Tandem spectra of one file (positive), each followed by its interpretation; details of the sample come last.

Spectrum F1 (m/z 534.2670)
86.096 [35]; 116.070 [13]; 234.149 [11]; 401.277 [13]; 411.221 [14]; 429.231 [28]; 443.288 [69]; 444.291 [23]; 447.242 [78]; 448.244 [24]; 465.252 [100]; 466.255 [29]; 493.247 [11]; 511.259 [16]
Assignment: Fragments with one fitting formula: 116.070 C5H10NO2+, 86.096 C5H12N+. RT = 234 s

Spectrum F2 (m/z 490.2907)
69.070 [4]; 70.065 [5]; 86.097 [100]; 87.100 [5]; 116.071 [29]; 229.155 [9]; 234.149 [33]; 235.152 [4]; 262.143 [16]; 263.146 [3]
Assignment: Ion formula probably C26H40N3O6+. Likely class: Carboxylic acids and derivatives. Estimated probability 0.86. RT = 235 s.
Peaks:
  262.143 = C15H20NO3+
  234.149 = C14H20NO2+
  229.155 = C11H21N2O3+
  116.071 = C5H10NO2+
  86.097 = C5H12N+
  70.065 = C4H8N+

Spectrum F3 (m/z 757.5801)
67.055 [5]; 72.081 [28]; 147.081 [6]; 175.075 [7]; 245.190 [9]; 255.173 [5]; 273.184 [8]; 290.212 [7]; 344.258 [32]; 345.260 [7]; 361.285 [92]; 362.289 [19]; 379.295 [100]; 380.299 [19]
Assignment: Ion formula probably C44H77N4O6+. Estimated probability 0.58. RT = 236 s.
Peaks:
  379.295 = C22H39N2O3+
  361.285 = C22H37N2O2+
  344.258 = C22H34NO2+
  290.212 = C18H28NO2+
  273.184 = C18H25O2+
  255.173 = C18H23O+
  245.190 = C17H25O+
  175.075 = C11H11O2+
  147.081 = C10H11O+
  72.081 = C4H10N+
  67.055 = C5H7+

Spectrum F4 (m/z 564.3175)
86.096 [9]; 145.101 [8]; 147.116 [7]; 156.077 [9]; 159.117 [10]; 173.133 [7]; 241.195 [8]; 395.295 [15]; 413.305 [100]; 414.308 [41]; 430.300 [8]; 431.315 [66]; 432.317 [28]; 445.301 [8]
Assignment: Ion C27H50NO9S+, likely [M+NH4]+ of C27H46O9S; structure open. RT = 238 s

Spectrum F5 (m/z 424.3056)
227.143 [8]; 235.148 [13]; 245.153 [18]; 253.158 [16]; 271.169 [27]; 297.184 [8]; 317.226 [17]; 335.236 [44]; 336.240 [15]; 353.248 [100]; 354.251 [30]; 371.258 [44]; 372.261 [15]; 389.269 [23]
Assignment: [M+NH4]+ of C24H38O5; best candidate, uncertain: 7-Ketodeoxycholic acid, CC(CCC(=O)O)C1CCC2C3C(=O)CC4CC(O)CCC4(C)C3CC(O)C12C. Likely class: Steroids and steroid derivatives. Estimated probability 0.67. RT = 239 s.
Structure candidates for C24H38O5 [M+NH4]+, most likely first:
  7-Ketodeoxycholic acid, CC(CCC(=O)O)C1CCC2C3C(=O)CC4CC(O)CCC4(C)C3CC(O)C12C (0.67)
  not listed (0.33)
Peaks:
  389.269 = C24H37O4+ (H2O + NH3 lost)
  371.258 = C24H35O3+ (2 H2O + NH3 lost)
  353.248 = C24H33O2+ (H9NO3 lost)
  335.236 = C24H31O+ (H11NO4 lost)
  227.143 = C16H19O+

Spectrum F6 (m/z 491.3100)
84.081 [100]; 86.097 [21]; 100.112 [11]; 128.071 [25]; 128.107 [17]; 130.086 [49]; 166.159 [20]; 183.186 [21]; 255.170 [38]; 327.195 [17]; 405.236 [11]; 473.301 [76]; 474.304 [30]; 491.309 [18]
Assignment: Ion formula probably C27H43N2O6+. Estimated probability 0.77. RT = 239 s.
Peaks:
  491.309 = C27H43N2O6+ precursor
  473.301 = C27H41N2O5+ (H2O lost)
  405.236 = C22H33N2O5+ (C5H10O lost)
  327.195 = C21H27O3+
  255.170 = C13H23N2O3+
  183.186 = C11H23N2+
  166.159 = C11H20N+
  130.086 = C6H12NO2+
  128.107 = C7H14NO+
  128.071 = C6H10NO2+
  100.112 = C6H14N+
  86.097 = C5H12N+
  84.081 = C5H10N+

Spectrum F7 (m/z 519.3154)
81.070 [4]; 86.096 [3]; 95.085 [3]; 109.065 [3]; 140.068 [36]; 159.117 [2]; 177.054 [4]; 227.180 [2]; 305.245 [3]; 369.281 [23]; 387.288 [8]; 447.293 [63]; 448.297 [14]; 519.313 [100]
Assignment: Composition C24H48NaO10+; not identified further. This ion alone may not settle the call. RT = 239 s

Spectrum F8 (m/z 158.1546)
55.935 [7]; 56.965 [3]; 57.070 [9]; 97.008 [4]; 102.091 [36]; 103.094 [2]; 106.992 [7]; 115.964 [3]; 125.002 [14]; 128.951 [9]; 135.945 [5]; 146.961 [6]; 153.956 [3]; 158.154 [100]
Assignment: Ion C9H20NO+, likely [M+H]+ of C9H19NO; structure open. RT = 240 s

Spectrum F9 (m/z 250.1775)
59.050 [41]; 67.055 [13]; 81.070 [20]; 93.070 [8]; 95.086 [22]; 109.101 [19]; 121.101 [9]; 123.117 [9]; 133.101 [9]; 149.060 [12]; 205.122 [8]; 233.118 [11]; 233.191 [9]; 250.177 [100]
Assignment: Ion C13H25NNaO2+, likely [M+Na]+ of C13H25NO2; structure open. This ion alone may not settle the call. Estimated probability 0.79. RT = 242 s.
Peaks:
  250.177 = C13H25NNaO2+ precursor
  133.101 = C10H13+
  123.117 = C9H15+
  121.101 = C9H13+
  109.101 = C8H13+
  95.086 = C7H11+
  93.070 = C7H9+
  81.070 = C6H9+
  67.055 = C5H7+
  59.050 = C3H7O+

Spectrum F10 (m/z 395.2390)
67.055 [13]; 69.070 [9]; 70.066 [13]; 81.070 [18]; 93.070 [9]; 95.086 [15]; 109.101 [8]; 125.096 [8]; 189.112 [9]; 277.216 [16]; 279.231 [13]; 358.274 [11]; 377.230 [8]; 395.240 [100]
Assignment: Precursor loses H2O to 377.230. Fragments with one fitting formula: 109.101 C8H13+, 95.086 C7H11+, 93.070 C7H9+, 81.070 C6H9+, 70.066 C4H8N+, 69.070 C5H9+, 67.055 C5H7+. RT = 242 s

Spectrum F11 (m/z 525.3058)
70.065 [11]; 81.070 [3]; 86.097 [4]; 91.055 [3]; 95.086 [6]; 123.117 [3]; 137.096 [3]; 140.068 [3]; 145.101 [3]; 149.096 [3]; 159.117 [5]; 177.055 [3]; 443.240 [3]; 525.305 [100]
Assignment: Fragments with one fitting formula: 159.117 C12H15+, 145.101 C11H13+, 123.117 C9H15+, 95.086 C7H11+, 91.055 C7H7+, 86.097 C5H12N+, 81.070 C6H9+, 70.065 C4H8N+. RT = 242 s

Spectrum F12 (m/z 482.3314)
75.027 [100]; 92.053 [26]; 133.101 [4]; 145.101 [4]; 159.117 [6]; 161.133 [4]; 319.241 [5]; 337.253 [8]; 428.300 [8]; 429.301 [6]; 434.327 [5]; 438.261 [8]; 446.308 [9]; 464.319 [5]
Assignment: [M+H]+ of C27H47NO4S; best candidate, uncertain: CSCCNC(=O)CCC(C)C1CCC2C3C(O)C(O)C4CC(O)CCC4(C)C3CCC12C. Likely class: Steroids and steroid derivatives. Estimated probability 0.56. RT = 243 s.
Structure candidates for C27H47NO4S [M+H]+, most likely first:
  CSCCNC(=O)CCC(C)C1CCC2C3C(O)C(O)C4CC(O)CCC4(C)C3CCC12C (0.56)
  CSCCNC(=O)CCC(C)C1CCC2C3C(O)CC4CC(O)CCC4(C)C3CC(O)C12C (0.17)
  not listed (0.27)
Peaks:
  464.319 = C27H46NO3S+ (H2O lost)
  446.308 = C27H44NO2S+ (2 H2O lost)
  434.327 = C26H44NO4+ (CH4S lost)
  429.301 = C24H45O4S+ (C3H3N lost)
  428.300 = C27H42NOS+ (3 H2O lost)
  337.253 = C24H33O+
  319.241 = C24H31+
  161.133 = C12H17+
  159.117 = C12H15+
  145.101 = C11H13+
  133.101 = C10H13+
  92.053 = C3H10NS+
  75.027 = C3H7S+

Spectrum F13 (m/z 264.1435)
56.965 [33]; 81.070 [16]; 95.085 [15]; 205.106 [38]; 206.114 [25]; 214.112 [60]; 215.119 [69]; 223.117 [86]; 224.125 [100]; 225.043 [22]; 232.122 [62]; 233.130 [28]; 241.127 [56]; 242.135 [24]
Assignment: Fragments with one fitting formula: 95.085 C7H11+, 81.070 C6H9+. RT = 243 s

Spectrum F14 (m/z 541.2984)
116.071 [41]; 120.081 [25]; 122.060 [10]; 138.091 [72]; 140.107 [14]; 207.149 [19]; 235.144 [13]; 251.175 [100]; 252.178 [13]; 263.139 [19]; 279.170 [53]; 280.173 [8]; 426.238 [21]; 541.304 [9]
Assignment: Ion C29H41N4O6+, likely [M+H]+ of C29H40N4O6; structure open. Estimated probability 0.74. RT = 244 s.
Peaks:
  541.304 = C29H41N4O6+ precursor
  426.238 = C24H32N3O4+
  279.170 = C15H23N2O3+
  263.139 = C14H19N2O3+
  251.175 = C14H23N2O2+
  235.144 = C13H19N2O2+
  207.149 = C12H19N2O+
  140.107 = C8H14NO+
  138.091 = C8H12NO+
  122.060 = C7H8NO+
  120.081 = C8H10N+
  116.071 = C5H10NO2+

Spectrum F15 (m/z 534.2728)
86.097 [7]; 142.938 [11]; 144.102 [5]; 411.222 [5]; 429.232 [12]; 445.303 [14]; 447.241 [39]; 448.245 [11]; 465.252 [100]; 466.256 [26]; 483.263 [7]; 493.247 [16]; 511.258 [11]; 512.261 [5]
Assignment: Ranked ion formulas (unconfirmed): C29H41KN3O4+, score 0.72; C25H44NO9S+, score 0.22. Top candidate: [M+K]+ of C29H41N3O4. Assuming C29H41KN3O4+: fragments: 493.247 C27H38KN2O4+, 465.252 C26H38KN2O3+, 447.241 C26H36KN2O2+, 429.232 C26H34KN2O+, 411.222 C26H32KN2+, 144.102 C7H14NO2+, 86.097 C5H12N+. RT = 244 s

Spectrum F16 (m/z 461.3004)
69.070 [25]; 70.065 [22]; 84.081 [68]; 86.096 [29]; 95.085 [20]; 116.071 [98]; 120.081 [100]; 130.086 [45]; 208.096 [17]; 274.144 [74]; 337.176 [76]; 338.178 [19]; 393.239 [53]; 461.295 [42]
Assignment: Ion C26H41N2O5+, likely [M+H]+ of C26H40N2O5; structure open. Estimated probability 0.70. RT = 244 s.
Structure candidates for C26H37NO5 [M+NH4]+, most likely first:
  CC=CCCC(CC1OC(=O)C1CCCCCC)OC(=O)C(Cc1ccccc1)NC=O (0.12)
  not listed (0.88)
Peaks:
  393.239 = C21H33N2O5+ (C5H8 lost)
  337.176 = C17H25N2O5+
  274.144 = C16H20NO3+
  208.096 = C11H14NO3+
  130.086 = C6H12NO2+
  120.081 = C8H10N+
  116.071 = C5H10NO2+
  95.085 = C7H11+
  86.096 = C5H12N+
  84.081 = C5H10N+
  70.065 = C4H8N+
  69.070 = C5H9+

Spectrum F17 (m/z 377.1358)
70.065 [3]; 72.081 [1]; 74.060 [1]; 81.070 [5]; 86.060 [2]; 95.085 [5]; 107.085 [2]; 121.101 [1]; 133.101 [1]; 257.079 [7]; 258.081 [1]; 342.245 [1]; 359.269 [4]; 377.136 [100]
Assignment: Fragments with one fitting formula: 133.101 C10H13+, 121.101 C9H13+, 107.085 C8H11+, 95.085 C7H11+, 86.060 C4H8NO+, 81.070 C6H9+, 74.060 C3H8NO+, 72.081 C4H10N+, 70.065 C4H8N+. RT = 245 s

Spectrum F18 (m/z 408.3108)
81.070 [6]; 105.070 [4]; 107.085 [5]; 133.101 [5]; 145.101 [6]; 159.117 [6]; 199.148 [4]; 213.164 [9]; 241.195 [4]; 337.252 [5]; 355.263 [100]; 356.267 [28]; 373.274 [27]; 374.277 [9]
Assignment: [M+NH4]+ of C24H38O4; a weak lead is 7alpha-hydroxy-3-oxo-5beta-cholan-24-oate, CC(CCC(=O)O)C1CCC2C3C(O)CC4CC(=O)CCC4(C)C3CCC12C or something close to it. Likely class: Steroids and steroid derivatives. Estimated probability 0.69. RT = 246 s.
Structure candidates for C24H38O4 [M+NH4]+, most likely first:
  Apocholic acid, CC(CCC(=O)O)C1CCC2=C3CCC4CC(O)CCC4(C)C3CC(O)C21C (0.30)
  7alpha-hydroxy-3-oxo-5beta-cholan-24-oate, CC(CCC(=O)O)C1CCC2C3C(O)CC4CC(=O)CCC4(C)C3CCC12C (0.12)
  not listed (0.58)
Peaks:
  373.274 = C24H37O3+ (H2O + NH3 lost)
  355.263 = C24H35O2+ (2 H2O + NH3 lost)
  337.252 = C24H33O+ (H9NO3 lost)
  213.164 = C16H21+
  199.148 = C15H19+
  159.117 = C12H15+
  145.101 = C11H13+
  133.101 = C10H13+
  107.085 = C8H11+
  105.070 = C8H9+
  81.070 = C6H9+

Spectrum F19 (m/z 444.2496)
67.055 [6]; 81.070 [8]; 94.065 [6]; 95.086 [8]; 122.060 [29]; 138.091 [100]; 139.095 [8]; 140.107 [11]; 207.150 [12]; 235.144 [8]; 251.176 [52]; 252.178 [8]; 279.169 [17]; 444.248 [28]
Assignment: Fragments with one fitting formula: 95.086 C7H11+, 94.065 C6H8N+, 81.070 C6H9+, 67.055 C5H7+. Ranked ion formulas (unconfirmed): C24H34N3O5+, score 0.21. RT = 246 s

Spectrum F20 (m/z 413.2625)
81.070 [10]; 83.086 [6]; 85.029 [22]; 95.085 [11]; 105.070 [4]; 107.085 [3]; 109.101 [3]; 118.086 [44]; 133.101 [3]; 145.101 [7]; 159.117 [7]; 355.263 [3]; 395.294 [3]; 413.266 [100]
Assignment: Ion C24H38NaO4+, likely [M+Na]+ of C24H38O4; structure open. A better scan would help confirm this. Estimated probability 0.85. RT = 246 s.
Structure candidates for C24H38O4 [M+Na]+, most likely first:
  3a,7k-chenodeoxy-cholic-acid, CC(CCC(=O)O)C1CCC2C3C(=O)CC4CC(O)CCC4(C)C3CCC12C (0.11)
  CC(CCC(=O)O)C1CCC2C3CC(=O)C4CC(O)CCC4(C)C3CCC12C (0.05)
  not listed (0.84)
Peaks:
  413.266 = C24H38NaO4+ precursor
  159.117 = C12H15+
  145.101 = C11H13+
  133.101 = C10H13+
  109.101 = C8H13+
  107.085 = C8H11+
  105.070 = C8H9+
  95.085 = C7H11+
  85.029 = C4H5O2+
  83.086 = C6H11+
  81.070 = C6H9+

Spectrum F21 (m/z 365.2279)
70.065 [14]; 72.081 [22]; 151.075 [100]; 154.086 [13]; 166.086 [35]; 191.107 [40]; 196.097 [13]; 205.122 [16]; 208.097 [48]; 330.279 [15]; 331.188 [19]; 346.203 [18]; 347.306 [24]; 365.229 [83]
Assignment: Fragments with one fitting formula: 72.081 C4H10N+, 70.065 C4H8N+. RT = 247 s

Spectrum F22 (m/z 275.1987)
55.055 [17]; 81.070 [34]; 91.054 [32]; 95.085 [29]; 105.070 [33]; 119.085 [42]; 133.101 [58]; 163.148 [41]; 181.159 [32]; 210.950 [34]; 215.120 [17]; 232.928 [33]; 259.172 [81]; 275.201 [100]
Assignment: Composition C18H27O2+; not identified further. Estimated probability 1.00. RT = 247 s.
Peaks:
  275.201 = C18H27O2+ precursor
  181.159 = C12H21O+ (C6H6O lost)
  163.148 = C12H19+
  133.101 = C10H13+
  119.085 = C9H11+
  105.070 = C8H9+
  95.085 = C7H11+
  91.054 = C7H7+
  81.070 = C6H9+
  55.055 = C4H7+

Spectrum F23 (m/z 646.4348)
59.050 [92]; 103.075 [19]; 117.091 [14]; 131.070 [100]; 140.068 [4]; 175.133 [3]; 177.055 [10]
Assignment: Ion formula probably C30H64NO13+. Estimated probability 0.72. RT = 247 s.
Peaks:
  177.055 = C10H9O3+
  131.070 = C6H11O3+
  117.091 = C6H13O2+
  103.075 = C5H11O2+
  59.050 = C3H7O+

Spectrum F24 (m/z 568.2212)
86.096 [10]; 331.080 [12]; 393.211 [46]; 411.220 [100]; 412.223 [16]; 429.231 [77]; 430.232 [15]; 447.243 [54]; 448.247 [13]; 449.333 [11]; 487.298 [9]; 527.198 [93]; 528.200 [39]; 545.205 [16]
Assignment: Fragments with one fitting formula: 86.096 C5H12N+. Ranked ion formulas (unconfirmed): C27H38NO10S+, score 0.15. RT = 248 s

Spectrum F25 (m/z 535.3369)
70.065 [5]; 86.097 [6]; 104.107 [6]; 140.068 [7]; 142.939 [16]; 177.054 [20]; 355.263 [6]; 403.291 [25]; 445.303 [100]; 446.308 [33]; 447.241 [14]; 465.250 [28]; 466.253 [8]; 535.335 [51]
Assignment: Fragments with one fitting formula: 104.107 C5H14NO+, 86.097 C5H12N+, 70.065 C4H8N+. RT = 248 s

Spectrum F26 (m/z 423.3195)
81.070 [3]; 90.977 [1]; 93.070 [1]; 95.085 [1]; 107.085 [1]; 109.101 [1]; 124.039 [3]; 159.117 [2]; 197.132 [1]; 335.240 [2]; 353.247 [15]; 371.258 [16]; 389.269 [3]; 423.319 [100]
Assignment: Ion formula probably C24H43N2O4+. A better scan would help confirm this. RT = 249 s

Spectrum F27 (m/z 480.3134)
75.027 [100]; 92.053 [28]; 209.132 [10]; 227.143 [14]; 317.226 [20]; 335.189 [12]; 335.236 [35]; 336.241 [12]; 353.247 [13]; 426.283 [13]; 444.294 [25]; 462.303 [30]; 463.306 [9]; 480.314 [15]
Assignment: [M+H]+ of C27H45NO4S; a weak lead is CSCCNC(=O)CCC(C)C1CCC2C3C(=O)CC4CC(O)CCC4(C)C3CC(O)C12C or something close to it. Likely class: Steroids and steroid derivatives. Estimated probability 0.52. RT = 249 s.
Structure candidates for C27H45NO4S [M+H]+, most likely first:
  CSCCNC(=O)CCC(C)C1CCC2C3C(=O)CC4CC(O)CCC4(C)C3CC(O)C12C (0.32)
  not listed (0.68)
Peaks:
  480.314 = C27H46NO4S+ precursor
  462.303 = C27H44NO3S+ (H2O lost)
  444.294 = C27H42NO2S+ (2 H2O lost)
  426.283 = C27H40NOS+ (3 H2O lost)
  353.247 = C24H33O2+
  335.236 = C24H31O+
  335.189 = C19H29NO2S+•
  317.226 = C24H29+
  227.143 = C16H19O+
  209.132 = C16H17+
  92.053 = C3H10NS+
  75.027 = C3H7S+

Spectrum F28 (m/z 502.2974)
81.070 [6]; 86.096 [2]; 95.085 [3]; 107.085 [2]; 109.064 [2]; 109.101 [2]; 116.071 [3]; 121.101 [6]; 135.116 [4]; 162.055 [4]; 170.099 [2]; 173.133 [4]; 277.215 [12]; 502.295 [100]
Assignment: Ion C27H45NNaO4S+, likely [M+Na]+ of C27H45NO4S; structure open. This ion alone may not settle the call. Estimated probability 0.75. RT = 249 s.
Peaks:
  502.295 = C27H45NNaO4S+ precursor
  173.133 = C13H17+
  170.099 = C9H16NS+
  162.055 = C9H8NO2+
  135.116 = C10H15+
  121.101 = C9H13+
  116.071 = C5H10NO2+
  109.101 = C8H13+
  109.064 = C7H9O+
  107.085 = C8H11+
  95.085 = C7H11+
  86.096 = C5H12N+
  81.070 = C6H9+

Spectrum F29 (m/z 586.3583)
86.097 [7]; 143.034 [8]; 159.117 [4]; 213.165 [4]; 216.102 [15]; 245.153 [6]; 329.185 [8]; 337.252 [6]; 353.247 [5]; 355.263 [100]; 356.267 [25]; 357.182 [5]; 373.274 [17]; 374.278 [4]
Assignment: Ion C30H52NO10+, likely [M+NH4]+ of C30H48O10; structure open. Some main peaks are unassigned, so the spectrum may be mixed. RT = 250 s

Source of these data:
Organism or sample type: Mus musculus
MS platform: Q Exactive
Study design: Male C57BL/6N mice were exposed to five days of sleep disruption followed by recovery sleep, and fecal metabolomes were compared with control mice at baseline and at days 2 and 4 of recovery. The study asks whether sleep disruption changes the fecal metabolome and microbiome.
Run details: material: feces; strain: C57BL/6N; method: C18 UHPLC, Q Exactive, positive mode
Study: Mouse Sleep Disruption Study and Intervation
